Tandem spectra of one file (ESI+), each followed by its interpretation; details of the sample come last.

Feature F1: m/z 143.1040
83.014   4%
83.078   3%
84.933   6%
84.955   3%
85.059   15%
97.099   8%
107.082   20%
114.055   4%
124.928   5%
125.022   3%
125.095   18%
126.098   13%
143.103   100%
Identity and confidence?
Ion formula probably C6H16NaO2+. Another ion of the same compound would help confirm this. Retention time: 1.5 min.

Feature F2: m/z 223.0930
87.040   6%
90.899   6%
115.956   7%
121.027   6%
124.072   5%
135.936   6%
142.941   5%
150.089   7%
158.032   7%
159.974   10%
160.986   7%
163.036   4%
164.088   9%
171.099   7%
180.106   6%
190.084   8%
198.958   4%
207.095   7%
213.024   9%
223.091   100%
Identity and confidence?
Ion formula probably C10H16NaO4+. This scan alone may not settle the call. Retention time: 2.1 min.

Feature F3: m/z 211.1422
83.018   3%
94.064   5% (C6H8N+ (loss of C5H11NO2))
105.030   8%
137.057   2%
139.973   3%
142.041   3%
143.021   3%
149.057   14%
165.138   8% (C10H17N2+ (loss of CH2O2))
176.051   3%
180.084   4%
186.953   3%
192.138   3%
193.002   4%
193.054   3%
193.131   36% (C11H17N2O+ (loss of H2O))
194.133   4%
206.118   3%
211.143   100% (C11H19N2O2+ precursor)
Annotation?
Ion formula C11H19N2O2+; adduct and structure open. This scan alone may not settle the call. Confidence 0.96. Retention time: 2.2 min.
Ranked candidates for C11H15NO2 [M+NH4]+: 7% 2-(Dimethylamino)ethyl benzoate, CN(C)CCOC(=O)c1ccccc1; 3% N,N-dimethyl-2-phenyl-1,3-dioxolan-2-amine, CN(C)C1(c2ccccc2)OCCO1; 90% something else

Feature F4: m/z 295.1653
119.050   2% (C8H7O+ (loss of C7H16N2O3))
130.083   2%
136.073   6%
141.101   2% (C7H13N2O+ (loss of C8H10O3))
144.072   3%
166.095   2%
166.164   2%
175.976   2%
177.111   2%
184.037   2%
191.079   2% (C10H11N2O2+ (loss of C5H12O2))
191.107   4% (C12H15O2+ (loss of C3H8N2O2))
195.111   5% (C10H15N2O2+ (loss of C5H8O2))
197.113   3%
202.105   2% (C9H16NO4+ (loss of C6H7N))
222.124   2%
235.096   2% (C13H15O4+ (loss of C2H8N2))
235.149   3%
239.150   2%
251.129   2% (C14H19O4+ (loss of CH4N2))
252.049   3%
252.117   2%
254.126   2%
262.128   3%
263.137   2% (C14H19N2O3+ (loss of CH4O))
265.089   4%
266.132   2%
271.953   2%
278.165   2%
278.187   3%
295.165   100% (C15H23N2O4+ precursor)
Which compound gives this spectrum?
Ion formula C15H23N2O4+; adduct and structure open. This scan alone may not settle the call. Confidence 0.94. Retention time: 2.2 min.

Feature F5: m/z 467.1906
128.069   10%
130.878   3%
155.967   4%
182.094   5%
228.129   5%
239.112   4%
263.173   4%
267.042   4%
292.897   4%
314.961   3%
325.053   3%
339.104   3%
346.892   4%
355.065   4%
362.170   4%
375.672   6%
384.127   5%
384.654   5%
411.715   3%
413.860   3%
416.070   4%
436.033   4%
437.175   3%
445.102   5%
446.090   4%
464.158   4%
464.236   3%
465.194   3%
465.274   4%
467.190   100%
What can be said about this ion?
Ion formula probably C21H32NaO10+. Another ion of the same compound would help confirm this. Retention time: 2.2 min.

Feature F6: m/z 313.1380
105.030   6% (C2H5N2O3+)
129.101   8% (C6H13N2O+ (loss of C8H8O5))
149.059   100% (C9H9O2+ (loss of C5H12N2O4))
150.060   4%
152.067   8%
153.022   5%
163.087   4% (C9H11N2O+ (loss of C5H10O5))
171.080   8% (C12H11O+ (loss of C2H10N2O5))
176.106   6% (C11H14NO+ (loss of C3H7NO5))
188.006   10%
188.101   5%
190.086   8% (C11H12NO2+ (loss of C3H9NO4))
223.088   10%
226.899   6%
229.107   5% (C11H17O5+ (loss of C3H4N2O))
235.041   4%
236.088   13%
251.059   7%
253.102   5%
254.102   6% (C12H16NO5+ (loss of C2H5NO))
258.923   7%
260.079   6%
278.107   21%
288.915   8%
293.123   6%
293.883   5%
294.936   5%
299.129   6%
303.046   5%
307.168   6%
311.130   6%
311.255   15%
Annotation?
Ion formula probably C14H21N2O6+. This scan alone may not settle the call. Confidence 0.70. Retention time: 2.1 min.

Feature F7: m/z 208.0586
125.971   4%
129.074   7%
134.059   5% (C8H8NO+ (loss of C2H2O3))
144.038   5%
154.057   5%
162.053   100% (C9H8NO2+ (loss of CH2O2))
163.065   6%
164.040   7%
168.061   7%
176.070   4%
190.052   26%
197.046   7%
208.061   17% (C10H10NO4+ precursor)
Identity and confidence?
C10H10NO4+; most likely C10H9NO4 as [M+H]+. No structure assigned. This scan alone may not settle the call. Confidence 0.92. Retention time: 2.1 min.

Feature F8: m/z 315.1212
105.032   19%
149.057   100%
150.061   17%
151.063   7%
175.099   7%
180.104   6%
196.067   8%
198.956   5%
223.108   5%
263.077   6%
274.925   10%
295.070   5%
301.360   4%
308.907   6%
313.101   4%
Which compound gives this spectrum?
Ion formula C18H19O5+; adduct and structure open. This scan alone may not settle the call. Much of the strong signal is not assigned to this ion. Retention time: 1.8 min.

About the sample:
Organism: Homo sapiens
MS platform: maXis
Sample metadata: clinical group: healthy; material: feces
Dataset: DrugMetabolism
MassIVE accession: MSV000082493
